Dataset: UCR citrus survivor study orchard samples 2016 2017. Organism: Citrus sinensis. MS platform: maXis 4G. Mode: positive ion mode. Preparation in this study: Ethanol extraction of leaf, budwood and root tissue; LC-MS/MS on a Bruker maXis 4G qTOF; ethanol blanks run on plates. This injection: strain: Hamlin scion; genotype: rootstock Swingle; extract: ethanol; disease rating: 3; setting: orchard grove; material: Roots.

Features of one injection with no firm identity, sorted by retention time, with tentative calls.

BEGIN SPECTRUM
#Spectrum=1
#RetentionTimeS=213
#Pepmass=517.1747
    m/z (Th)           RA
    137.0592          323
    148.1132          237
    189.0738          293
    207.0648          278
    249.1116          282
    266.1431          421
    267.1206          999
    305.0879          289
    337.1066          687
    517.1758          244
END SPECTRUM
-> Best ion formula, uncertain: C26H29O11+. A better scan would help confirm this.
Fragment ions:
  137.0592 C8H9O2+
  189.0738 C8H13O5+
  207.0648 C11H11O4+
  249.1116 C14H17O4+
  267.1206 C14H19O5+
  305.0879 C12H17O9+
  337.1066 C20H17O5+ (C6H12O6 lost)
  517.1758 precursor

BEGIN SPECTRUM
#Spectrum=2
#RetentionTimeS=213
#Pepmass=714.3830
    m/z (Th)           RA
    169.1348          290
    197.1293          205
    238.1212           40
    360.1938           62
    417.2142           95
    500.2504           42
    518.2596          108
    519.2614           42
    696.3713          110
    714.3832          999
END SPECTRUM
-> Ion C35H52N7O9+, likely [M+H]+ of C35H51N7O9; structure open. Likely class: Carboxylic acids and derivatives.
Chance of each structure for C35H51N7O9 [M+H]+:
  0.21 CC(C)C1NC(=O)C2CCCN2C(=O)C(C(C)C)NC(=O)C2CCCN2C(=O)C(C(C)O)NC(=O)CNC(=O)C(Cc2ccc(O)cc2)NC1=O (in silico)
  0.79 not listed
Fragment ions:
  197.1293 C10H17N2O2+
  238.1212 C16H16NO+
  500.2504 C25H34N5O6+
  696.3713 C35H50N7O8+ (H2O lost)
  714.3832 precursor

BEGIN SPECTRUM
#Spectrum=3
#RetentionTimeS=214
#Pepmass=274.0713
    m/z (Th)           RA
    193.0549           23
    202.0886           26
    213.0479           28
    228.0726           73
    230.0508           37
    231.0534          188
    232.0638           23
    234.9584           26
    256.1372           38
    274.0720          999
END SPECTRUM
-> Best ion formula, uncertain: C14H12NO5+.

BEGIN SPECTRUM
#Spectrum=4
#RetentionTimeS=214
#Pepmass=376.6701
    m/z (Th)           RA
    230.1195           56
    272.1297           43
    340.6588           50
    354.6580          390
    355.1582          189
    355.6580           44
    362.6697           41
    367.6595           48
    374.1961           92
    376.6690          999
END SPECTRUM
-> Reads as inorganic or metal-containing ion. A better scan would help confirm this.

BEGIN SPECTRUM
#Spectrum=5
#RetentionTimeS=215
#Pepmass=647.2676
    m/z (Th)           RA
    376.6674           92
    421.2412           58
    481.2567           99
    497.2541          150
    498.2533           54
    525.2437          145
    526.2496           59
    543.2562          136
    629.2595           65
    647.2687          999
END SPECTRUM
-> Best ion formula, uncertain: C31H44NaO13+. A better scan would help confirm this.
Fragment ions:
  629.2595 C31H42NaO12+ (H2O lost)
  647.2687 precursor

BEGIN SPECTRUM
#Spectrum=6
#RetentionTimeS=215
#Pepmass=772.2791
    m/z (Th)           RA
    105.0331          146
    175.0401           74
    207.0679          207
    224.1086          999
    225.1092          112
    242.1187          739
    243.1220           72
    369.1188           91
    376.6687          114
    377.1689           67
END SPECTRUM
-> Best ion formula, uncertain: C38H46NO16+.
Fragment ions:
  105.0331 C7H5O+
  175.0401 C10H7O3+
  224.1086 C15H14NO+
  242.1187 C15H16NO2+
  369.1188 C17H21O9+

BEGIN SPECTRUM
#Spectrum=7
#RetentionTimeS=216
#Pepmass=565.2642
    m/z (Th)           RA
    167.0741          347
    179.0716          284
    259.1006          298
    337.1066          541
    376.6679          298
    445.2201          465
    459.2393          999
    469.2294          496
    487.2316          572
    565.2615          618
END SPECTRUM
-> Best ion formula, uncertain: C29H41O11+. A better scan would help confirm this.
Fragment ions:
  179.0716 C10H11O3+
  259.1006 C8H19O9+
  445.2201 C25H33O7+ (C4H8O4 lost)
  459.2393 C26H35O7+ (C3H6O4 lost)
  487.2316 C27H35O8+ (C2H6O3 lost)
  565.2615 precursor

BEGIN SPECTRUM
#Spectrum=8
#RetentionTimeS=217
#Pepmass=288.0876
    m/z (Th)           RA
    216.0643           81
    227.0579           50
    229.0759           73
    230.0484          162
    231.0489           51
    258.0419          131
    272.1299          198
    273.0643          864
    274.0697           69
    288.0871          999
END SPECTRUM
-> Best ion formula, uncertain: C15H14NO5+. A better scan would help confirm this.
Chance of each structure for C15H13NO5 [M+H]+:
  0.11 Citrusinine II, COc1c(O)cc(O)c2c(=O)c3cccc(O)c3n(C)c12
  0.89 not listed
Fragment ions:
  216.0643 C12H10NO3+ (C3H4O2 lost)
  288.0871 precursor

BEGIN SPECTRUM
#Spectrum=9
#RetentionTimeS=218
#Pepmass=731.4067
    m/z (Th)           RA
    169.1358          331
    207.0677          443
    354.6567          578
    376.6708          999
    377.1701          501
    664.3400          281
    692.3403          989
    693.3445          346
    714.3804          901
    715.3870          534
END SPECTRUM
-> Ion C35H55N8O9+, likely [M+NH4]+ of C35H51N7O9; structure open. A better scan would help confirm this.
Fragment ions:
  664.3400 C34H46N7O7+ (CH9NO2 lost)
  714.3804 C35H52N7O9+ (NH3 lost)

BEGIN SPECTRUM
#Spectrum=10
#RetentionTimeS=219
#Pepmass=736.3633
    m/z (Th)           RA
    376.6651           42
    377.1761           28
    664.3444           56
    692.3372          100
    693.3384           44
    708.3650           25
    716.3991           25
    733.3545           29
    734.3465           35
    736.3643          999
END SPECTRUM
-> Ion C35H51N7NaO9+, likely [M+Na]+ of C35H51N7O9; structure open. Likely class: Carboxylic acids and derivatives. A better scan would help confirm this.
Fragment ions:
  708.3650 C34H51N7NaO8+ (CO lost)
  736.3643 precursor

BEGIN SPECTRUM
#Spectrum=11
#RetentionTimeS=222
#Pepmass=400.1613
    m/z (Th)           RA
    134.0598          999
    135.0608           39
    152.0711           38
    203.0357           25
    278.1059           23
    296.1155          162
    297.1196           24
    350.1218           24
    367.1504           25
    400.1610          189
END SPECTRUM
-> Best ion formula, uncertain: C18H26NO9+.
Chance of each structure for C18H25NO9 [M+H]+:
  0.11 CNc1ccccc1C(=O)OCC1OC(OC(C)(C)C(=O)O)C(O)C(O)C1O (in silico)
  0.89 not listed
Fragment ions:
  134.0598 C8H8NO+
  400.1610 precursor

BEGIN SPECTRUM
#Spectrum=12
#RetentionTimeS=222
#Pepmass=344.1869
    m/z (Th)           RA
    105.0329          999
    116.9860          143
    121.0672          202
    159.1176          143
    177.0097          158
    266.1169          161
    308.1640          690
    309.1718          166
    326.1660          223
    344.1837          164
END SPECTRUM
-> Best ion formula, uncertain: C20H26NO4+.
Fragment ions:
  105.0329 C7H5O+
  159.1176 C12H15+ (C8H11NO4 lost)
  266.1169 C17H16NO2+ (C3H10O2 lost)
  308.1640 C20H22NO2+ (2 H2O lost)
  344.1837 precursor

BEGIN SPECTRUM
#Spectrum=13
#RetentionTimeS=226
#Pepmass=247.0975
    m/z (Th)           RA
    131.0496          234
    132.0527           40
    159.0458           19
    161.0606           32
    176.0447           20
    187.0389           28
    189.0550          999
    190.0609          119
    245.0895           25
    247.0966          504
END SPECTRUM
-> Tentatively 7-methoxy-8-(3-oxobutyl)chromen-2-one, COc1ccc2ccc(=O)oc2c1CCC(C)=O or a related isomer (C14H14O4, [M+H]+). Likely class: Coumarins and derivatives.
Chance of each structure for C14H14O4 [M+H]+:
  0.42 7-methoxy-8-(3-oxobutyl)chromen-2-one, COc1ccc2ccc(=O)oc2c1CCC(C)=O
  0.58 not listed
Fragment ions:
  131.0496 C9H7O+ (C5H8O3 lost)
  189.0550 C11H9O3+ (C3H6O lost)

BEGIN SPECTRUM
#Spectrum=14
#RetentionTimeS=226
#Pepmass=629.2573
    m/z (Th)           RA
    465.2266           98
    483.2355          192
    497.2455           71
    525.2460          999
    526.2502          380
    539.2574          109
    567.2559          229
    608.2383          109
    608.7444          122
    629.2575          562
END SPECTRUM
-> Ion C31H42NaO12+, likely [M+Na]+ of C31H42O12; structure open.
Fragment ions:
  539.2574 C29H40NaO8+ (C2H2O4 lost)
  567.2559 C30H40NaO9+ (CH2O3 lost)
  629.2575 precursor

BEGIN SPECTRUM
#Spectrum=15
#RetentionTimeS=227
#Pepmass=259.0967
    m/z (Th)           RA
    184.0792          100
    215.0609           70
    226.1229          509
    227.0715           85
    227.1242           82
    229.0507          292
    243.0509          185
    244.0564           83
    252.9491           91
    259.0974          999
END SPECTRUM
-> Best ion formula, uncertain: C15H15O4+.
